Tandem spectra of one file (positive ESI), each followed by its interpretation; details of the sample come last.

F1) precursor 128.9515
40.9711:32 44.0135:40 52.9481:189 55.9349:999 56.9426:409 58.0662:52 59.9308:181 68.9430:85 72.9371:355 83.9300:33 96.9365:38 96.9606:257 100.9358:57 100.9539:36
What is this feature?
Likely inorganic or metal-containing ion.

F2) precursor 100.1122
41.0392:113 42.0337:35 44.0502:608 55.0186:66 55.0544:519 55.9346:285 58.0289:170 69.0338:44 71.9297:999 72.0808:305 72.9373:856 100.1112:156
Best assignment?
Ion C6H14N+, likely [M+H]+ of C6H13N; structure open. Some main peaks are unassigned, so the spectrum may be mixed.

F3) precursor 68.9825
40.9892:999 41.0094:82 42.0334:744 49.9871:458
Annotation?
Likely inorganic or metal-containing ion.

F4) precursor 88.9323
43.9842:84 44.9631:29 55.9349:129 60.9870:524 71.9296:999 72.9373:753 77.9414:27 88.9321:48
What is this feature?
Likely inorganic or metal-containing ion.

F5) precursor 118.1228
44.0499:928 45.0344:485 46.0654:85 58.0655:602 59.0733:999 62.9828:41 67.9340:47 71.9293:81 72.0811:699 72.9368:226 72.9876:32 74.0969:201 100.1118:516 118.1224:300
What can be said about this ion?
Likely N,N-Diethylethanolamine, CCN(CC)CCO (C6H15NO, [M+H]+). Class: Organonitrogen compounds.
Possible structures for C6H15NO [M+H]+ (probability): N,N-Diethylethanolamine, CCN(CC)CCO (79%); other (21%)
Assigned peaks: 44.0499: C2H6N+ (loss of C4H10O); 45.0344: C2H5O+ (loss of C4H11N); 46.0654: C2H8N+ (loss of C4H8O); 58.0655: C3H8N+ (loss of C3H8O); 72.0811: C4H10N+ (loss of C2H6O); 74.0969: C4H12N+ (loss of C2H4O); 100.1118: C6H14N+ (loss of H2O); 118.1224: C6H16NO+ precursor

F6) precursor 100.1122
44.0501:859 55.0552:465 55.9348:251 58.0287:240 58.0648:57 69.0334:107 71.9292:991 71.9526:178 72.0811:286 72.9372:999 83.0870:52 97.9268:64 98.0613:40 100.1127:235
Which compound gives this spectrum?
Ion C6H14N+, likely [M+H]+ of C6H13N; structure open. Some main peaks are unassigned, so the spectrum may be mixed.

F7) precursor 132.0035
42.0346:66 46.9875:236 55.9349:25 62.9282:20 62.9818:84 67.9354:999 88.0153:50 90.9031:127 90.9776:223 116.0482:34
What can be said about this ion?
Likely inorganic or metal-containing ion.

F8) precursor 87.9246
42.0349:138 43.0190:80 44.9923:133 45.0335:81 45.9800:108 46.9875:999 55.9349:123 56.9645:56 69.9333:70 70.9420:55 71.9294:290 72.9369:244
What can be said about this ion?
Likely inorganic or metal-containing ion.

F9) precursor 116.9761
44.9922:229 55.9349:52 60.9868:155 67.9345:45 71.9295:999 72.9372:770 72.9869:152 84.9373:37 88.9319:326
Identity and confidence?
Likely inorganic or metal-containing ion.

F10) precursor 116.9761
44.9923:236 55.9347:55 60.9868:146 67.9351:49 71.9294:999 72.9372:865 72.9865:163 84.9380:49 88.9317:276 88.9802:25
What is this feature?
Likely inorganic or metal-containing ion.

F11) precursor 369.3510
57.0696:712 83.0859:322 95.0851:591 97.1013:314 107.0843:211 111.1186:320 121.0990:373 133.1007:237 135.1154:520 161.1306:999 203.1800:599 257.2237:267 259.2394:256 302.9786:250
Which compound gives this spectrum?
Low-mass fragments fit 133.1007 C10H13+, 97.1013 C7H13+, 95.0851 C7H11+, 83.0859 C6H11+, 57.0696 C4H9+. No formula scored well. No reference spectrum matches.

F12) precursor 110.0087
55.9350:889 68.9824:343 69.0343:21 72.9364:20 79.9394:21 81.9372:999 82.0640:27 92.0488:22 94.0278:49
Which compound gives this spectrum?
Likely inorganic or metal-containing ion.

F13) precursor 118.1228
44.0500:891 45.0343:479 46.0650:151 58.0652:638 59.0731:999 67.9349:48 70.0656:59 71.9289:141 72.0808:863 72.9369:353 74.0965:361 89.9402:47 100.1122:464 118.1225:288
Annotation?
Likely N,N-Diethylethanolamine, CCN(CC)CCO (C6H15NO, [M+H]+). Class: Organonitrogen compounds.
Possible structures for C6H15NO [M+H]+ (probability): N,N-Diethylethanolamine, CCN(CC)CCO (79%); other (21%)
Assigned peaks: 44.0500: C2H6N+ (loss of C4H10O); 45.0343: C2H5O+ (loss of C4H11N); 46.0650: C2H8N+ (loss of C4H8O); 58.0652: C3H8N+ (loss of C3H8O); 70.0656: C4H8N+ (loss of C2H8O); 72.0808: C4H10N+ (loss of C2H6O); 74.0965: C4H12N+ (loss of C2H4O); 100.1122: C6H14N+ (loss of H2O); 118.1225: C6H16NO+ precursor

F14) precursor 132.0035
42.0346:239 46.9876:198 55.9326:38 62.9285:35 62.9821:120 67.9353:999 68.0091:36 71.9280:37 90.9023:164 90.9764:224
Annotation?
Likely inorganic or metal-containing ion.

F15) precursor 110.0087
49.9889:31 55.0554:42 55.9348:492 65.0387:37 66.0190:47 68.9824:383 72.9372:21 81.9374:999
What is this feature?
Likely inorganic or metal-containing ion.

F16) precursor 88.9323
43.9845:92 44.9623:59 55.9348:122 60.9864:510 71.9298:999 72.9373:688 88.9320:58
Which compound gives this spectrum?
Likely inorganic or metal-containing ion.

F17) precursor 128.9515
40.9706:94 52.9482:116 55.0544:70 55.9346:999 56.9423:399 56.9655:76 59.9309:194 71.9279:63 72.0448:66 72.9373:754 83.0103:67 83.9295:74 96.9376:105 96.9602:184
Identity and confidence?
Likely inorganic or metal-containing ion.

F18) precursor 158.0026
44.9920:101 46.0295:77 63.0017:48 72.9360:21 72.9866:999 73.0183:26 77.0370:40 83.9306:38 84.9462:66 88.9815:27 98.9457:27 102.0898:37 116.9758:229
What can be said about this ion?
Likely inorganic or metal-containing ion.

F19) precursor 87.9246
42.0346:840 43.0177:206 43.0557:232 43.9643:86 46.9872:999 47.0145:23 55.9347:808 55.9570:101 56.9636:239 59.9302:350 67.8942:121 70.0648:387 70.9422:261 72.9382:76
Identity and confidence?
Likely inorganic or metal-containing ion.

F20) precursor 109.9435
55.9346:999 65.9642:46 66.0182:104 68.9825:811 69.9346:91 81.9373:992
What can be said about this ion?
Likely inorganic or metal-containing ion.

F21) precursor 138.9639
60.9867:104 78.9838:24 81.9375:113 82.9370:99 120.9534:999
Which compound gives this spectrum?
Likely inorganic or metal-containing ion.

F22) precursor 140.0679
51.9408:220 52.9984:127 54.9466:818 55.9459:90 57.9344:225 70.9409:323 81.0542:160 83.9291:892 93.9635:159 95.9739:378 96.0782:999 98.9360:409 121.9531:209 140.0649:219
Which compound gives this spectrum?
Tentative composition C5H11NNaO2+. This spectrum alone may not be enough to confirm it. Some main peaks are unassigned, so the spectrum may be mixed.

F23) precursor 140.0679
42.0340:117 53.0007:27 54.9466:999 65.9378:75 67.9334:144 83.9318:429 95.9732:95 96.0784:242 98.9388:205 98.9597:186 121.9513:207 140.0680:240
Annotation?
Losses from the precursor: CO2 to 96.0784. Low-mass fragments fit 42.0340 C2H4N+. No formula scored well. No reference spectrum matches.

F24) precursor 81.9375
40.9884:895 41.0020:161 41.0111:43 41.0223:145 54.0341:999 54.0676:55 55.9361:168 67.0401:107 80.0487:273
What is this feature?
No formula scored well. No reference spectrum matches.

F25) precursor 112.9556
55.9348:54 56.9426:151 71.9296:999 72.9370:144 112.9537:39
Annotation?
Likely inorganic or metal-containing ion.

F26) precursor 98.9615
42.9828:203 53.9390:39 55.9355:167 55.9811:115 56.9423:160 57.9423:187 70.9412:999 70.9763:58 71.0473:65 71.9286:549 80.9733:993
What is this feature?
Likely inorganic or metal-containing ion.

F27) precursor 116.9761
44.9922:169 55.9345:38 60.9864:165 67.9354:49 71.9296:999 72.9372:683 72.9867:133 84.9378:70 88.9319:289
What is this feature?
Likely inorganic or metal-containing ion.

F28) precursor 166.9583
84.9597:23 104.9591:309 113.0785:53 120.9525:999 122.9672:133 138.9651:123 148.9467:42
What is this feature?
Likely inorganic or metal-containing ion.

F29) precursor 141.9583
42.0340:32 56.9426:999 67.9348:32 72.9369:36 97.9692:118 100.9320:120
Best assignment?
Likely inorganic or metal-containing ion.

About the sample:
Source: Homo sapiens
Acquired on: 6545 Q-TOF LC/MS
Dataset: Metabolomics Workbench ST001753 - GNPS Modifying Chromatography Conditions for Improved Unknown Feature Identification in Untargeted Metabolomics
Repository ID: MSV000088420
